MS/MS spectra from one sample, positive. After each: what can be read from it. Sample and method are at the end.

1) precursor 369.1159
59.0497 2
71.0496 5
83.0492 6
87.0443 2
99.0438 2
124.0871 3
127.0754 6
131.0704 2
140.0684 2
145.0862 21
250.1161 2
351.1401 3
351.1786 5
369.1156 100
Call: C15H22NaO9+; most likely C15H22O9 as [M+Na]+. No structure assigned. Estimated probability 0.82. tR 94 s.
Peaks: 369.1156 C15H22NaO9+ (precursor); 145.0862 C7H13O3+; 131.0704 C6H11O3+; 127.0754 C7H11O2+; 99.0438 C5H7O2+; 87.0443 C4H7O2+; 83.0492 C5H7O+; 71.0496 C4H7O+; 59.0497 C3H7O+

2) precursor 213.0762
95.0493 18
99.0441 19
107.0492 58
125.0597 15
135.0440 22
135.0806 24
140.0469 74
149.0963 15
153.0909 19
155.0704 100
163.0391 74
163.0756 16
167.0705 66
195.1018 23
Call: Tentatively Danielone, COc1cc(C(=O)CO)cc(OC)c1O (C10H12O5, [M+H]+). Estimated probability 0.66. tR 94 s.
Peaks: 167.0705 C9H11O3+ loss of CH2O2; 163.0391 C9H7O3+ loss of CH6O2; 155.0704 C8H11O3+ loss of C2H2O2; 140.0469 C7H8O3+•; 135.0806 C9H11O+ loss of CH2O4; 135.0440 C8H7O2+ loss of C2H6O3; 125.0597 C7H9O2+ loss of C3H4O3; 107.0492 C7H7O+; 99.0441 C5H7O2+; 95.0493 C6H7O+
Structure candidates for C10H12O5 [M+H]+, most likely first: Danielone, COc1cc(C(=O)CO)cc(OC)c1O (0.66); other (0.34)

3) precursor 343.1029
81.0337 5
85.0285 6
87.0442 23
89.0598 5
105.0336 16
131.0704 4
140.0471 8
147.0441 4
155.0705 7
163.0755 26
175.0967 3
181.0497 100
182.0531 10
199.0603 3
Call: Tentatively COc1cc(C(=O)OCC2OC(O)C(O)C(O)C2O)cc(OC)c1O or a related isomer (C15H20O10, [M+H-H2O]+). Class: Tannins. Estimated probability 0.55. tR 95 s.
Peaks: 181.0497 C9H9O4+; 163.0755 C10H11O2+; 155.0705 C8H11O3+; 147.0441 C9H7O2+; 131.0704 C6H11O3+; 105.0336 C7H5O+; 89.0598 C4H9O2+; 87.0442 C4H7O2+; 85.0285 C4H5O2+; 81.0337 C5H5O+
Structure candidates, most likely first: COc1cc(C(=O)OCC2OC(O)C(O)C(O)C2O)cc(OC)c1O as [M+H-H2O]+ (0.55); Benzoic acid + 1O, 2MeO, O-Hex, COc1cc(C(=O)OC2OC(CO)C(O)C(O)C2O)cc(OC)c1O as [M+H-H2O]+ (0.09); COc1cc2cc(OC)c1OC1OC(COC2=O)C(O)C(O)C1O as [M+H]+ (0.03); other (0.33)

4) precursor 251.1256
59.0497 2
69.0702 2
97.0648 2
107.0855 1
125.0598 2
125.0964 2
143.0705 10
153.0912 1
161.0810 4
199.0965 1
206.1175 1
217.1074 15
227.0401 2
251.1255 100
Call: Tentative composition C12H20NaO4+. Estimated probability 0.59. tR 95 s.
Peaks: 251.1255 C12H20NaO4+ (precursor); 199.0965 C10H15O4+ loss of C2H5Na; 161.0810 C7H13O4+ loss of C5H7Na; 153.0912 C9H13O2+ loss of C3H7NaO2; 143.0705 C7H11O3+; 125.0598 C7H9O2+; 107.0855 C8H11+; 97.0648 C6H9O+; 69.0702 C5H9+; 59.0497 C3H7O+

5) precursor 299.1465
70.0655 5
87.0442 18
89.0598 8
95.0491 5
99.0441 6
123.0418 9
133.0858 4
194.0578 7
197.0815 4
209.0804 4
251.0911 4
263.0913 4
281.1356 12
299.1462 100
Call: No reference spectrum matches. No formula scored well. Precursor loses H2O to 281.1356. Small ions: 89.0598 C4H9O2+, 87.0442 C4H7O2+, 70.0655 C4H8N+. Commonly read as 89.0598 (polyethylene glycol unit), 70.0655 (proline immonium), though other structures fit. tR 95 s.

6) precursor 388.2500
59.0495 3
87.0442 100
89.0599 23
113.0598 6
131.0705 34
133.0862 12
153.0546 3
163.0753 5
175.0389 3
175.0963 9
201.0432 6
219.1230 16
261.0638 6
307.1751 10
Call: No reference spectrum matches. Formula candidates: C20H38NO4S+ (score 0.14, explains 78%). Small ions: 89.0599 C4H9O2+, 87.0442 C4H7O2+. Commonly read as 89.0599 (polyethylene glycol unit), though other structures fit. tR 95 s.

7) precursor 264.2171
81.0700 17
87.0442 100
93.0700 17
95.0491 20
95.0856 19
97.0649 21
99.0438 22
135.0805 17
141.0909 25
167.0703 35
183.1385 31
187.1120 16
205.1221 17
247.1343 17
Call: Tentative composition C13H30NO4+. A better scan would help confirm this. Estimated probability 0.75. tR 95 s.
Peaks: 183.1385 C11H19O2+ loss of C2H11NO2; 141.0909 C8H13O2+; 135.0805 C9H11O+; 99.0438 C5H7O2+; 97.0649 C6H9O+; 95.0856 C7H11+; 95.0491 C6H7O+; 93.0700 C7H9+; 87.0442 C4H7O2+; 81.0700 C6H9+

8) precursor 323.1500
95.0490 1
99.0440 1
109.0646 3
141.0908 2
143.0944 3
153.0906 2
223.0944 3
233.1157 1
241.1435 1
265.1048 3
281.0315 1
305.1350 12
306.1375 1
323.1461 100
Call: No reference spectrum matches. No formula scored well. tR 96 s.

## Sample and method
Species: Homo sapiens
Mass spectrometer: Q Exactive
Run details: material: arm skin swab; method: C18 reverse phase, positive ESI, Q Exactive; time: day 1; extract: ethanol-water (9:1)
Tags: SEED, untargeted metabolomics, fecal
Repository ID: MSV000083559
